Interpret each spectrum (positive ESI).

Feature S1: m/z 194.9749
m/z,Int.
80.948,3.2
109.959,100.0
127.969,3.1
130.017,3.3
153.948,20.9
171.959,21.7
Likely inorganic or metal-containing ion. Confidence 0.80. RT = 36 s

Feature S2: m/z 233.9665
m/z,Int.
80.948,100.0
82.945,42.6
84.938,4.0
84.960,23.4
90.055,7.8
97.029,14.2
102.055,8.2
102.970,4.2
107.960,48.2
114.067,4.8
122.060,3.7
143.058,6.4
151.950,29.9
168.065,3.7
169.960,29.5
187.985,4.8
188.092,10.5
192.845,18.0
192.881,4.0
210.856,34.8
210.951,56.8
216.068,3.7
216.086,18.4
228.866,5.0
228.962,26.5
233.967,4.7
Likely inorganic or metal-containing ion. Confidence 0.80. RT = 37 s

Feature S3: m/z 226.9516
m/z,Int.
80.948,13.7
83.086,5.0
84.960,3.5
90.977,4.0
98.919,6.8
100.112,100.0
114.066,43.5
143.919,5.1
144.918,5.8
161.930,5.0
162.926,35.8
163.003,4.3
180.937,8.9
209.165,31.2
Likely inorganic or metal-containing ion. This scan alone may not settle the call. Confidence 0.78. RT = 38 s

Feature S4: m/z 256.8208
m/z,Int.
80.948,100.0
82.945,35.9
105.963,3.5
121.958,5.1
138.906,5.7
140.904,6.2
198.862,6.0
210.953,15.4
Likely inorganic or metal-containing ion. Confidence 0.80. RT = 39 s

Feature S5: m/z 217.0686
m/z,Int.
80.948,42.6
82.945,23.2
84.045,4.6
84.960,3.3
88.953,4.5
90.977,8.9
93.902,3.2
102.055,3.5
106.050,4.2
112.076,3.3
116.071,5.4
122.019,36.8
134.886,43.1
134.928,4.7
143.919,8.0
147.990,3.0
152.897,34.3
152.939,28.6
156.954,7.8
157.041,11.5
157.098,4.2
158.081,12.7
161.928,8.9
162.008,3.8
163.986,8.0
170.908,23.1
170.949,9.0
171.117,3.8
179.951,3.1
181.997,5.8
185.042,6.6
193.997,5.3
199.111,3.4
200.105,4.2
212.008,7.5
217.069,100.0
Likely inorganic or metal-containing ion. This scan alone may not settle the call. Confidence 0.78. RT = 41 s

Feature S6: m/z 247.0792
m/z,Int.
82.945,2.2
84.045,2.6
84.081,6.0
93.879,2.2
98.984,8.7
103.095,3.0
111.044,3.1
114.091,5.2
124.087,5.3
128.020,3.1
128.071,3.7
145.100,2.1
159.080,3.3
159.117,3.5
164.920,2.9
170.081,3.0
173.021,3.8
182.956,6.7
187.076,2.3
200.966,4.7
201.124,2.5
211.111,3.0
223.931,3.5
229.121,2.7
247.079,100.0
Low-mass fragments fit 128.071 C6H10NO2+, 124.087 C6H10N3+, 84.081 C5H10N+. Possible markers: 84.081 (lysine or pipecolate immonium). No formula scored well. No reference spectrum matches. RT = 41 s

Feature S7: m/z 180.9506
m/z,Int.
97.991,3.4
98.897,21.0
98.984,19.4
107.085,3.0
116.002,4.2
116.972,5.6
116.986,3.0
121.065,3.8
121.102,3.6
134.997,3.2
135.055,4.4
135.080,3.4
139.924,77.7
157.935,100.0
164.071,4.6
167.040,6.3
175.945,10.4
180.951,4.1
Likely inorganic or metal-containing ion. Confidence 0.80. RT = 43 s

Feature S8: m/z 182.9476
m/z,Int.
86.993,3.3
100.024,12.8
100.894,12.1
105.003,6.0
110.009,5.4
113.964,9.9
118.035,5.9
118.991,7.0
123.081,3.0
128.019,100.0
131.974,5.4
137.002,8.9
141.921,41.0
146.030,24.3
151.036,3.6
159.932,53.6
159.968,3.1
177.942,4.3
Likely inorganic or metal-containing ion. This scan alone may not settle the call. Confidence 0.78. RT = 43 s

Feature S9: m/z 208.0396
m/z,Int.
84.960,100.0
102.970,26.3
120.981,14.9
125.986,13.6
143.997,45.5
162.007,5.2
Reads as calcium adduct ion (CaC7H10N3O2+). Confidence 0.80. RT = 43 s

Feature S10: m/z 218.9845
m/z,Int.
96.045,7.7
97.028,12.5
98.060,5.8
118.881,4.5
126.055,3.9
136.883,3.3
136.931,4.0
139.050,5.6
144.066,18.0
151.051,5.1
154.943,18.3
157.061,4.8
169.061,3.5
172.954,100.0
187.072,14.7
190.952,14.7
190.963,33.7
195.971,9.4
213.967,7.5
Likely inorganic or metal-containing ion. This scan alone may not settle the call. Confidence 0.78. RT = 43 s

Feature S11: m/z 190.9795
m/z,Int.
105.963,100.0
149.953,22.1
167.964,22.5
Likely inorganic or metal-containing ion. Confidence 0.80. RT = 44 s

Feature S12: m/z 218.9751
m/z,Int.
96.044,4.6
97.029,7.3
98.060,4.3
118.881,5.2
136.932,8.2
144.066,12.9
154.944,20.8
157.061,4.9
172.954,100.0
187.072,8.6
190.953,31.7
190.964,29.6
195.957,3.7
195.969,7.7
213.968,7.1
Likely inorganic or metal-containing ion. Confidence 0.80. RT = 45 s

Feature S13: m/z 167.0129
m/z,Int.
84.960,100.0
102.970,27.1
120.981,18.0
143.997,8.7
Likely inorganic or metal-containing ion. Confidence 0.80. RT = 55 s

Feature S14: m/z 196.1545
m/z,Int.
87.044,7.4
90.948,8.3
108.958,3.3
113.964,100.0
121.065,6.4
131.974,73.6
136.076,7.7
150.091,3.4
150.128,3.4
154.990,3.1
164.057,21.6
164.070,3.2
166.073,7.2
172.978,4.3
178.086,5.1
Likely inorganic or metal-containing ion. This scan alone may not settle the call. Confidence 0.78. RT = 61 s

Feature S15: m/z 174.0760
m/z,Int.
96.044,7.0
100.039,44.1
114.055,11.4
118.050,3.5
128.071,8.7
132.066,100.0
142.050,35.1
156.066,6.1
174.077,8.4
Neutral losses: CH4O to 142.050, C2H2O to 132.066, C2H4O2 to 114.055. Assigned ions: 142.050 C6H8NO3+, 132.066 C5H10NO3+, 114.055 C5H8NO2+, 100.039 C4H6NO2+. Ion C7H12NO4+, likely [M+H]+ of C7H11NO4; structure open. Confidence 0.89. RT = 85 s

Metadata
Source given for the study: environmental samples
MS platform: Q Exactive
Material: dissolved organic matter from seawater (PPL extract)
Extract: solid phase extraction (PPL), methanol
Method: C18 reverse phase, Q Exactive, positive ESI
Data set: Lab ETNP 2017 and 2018
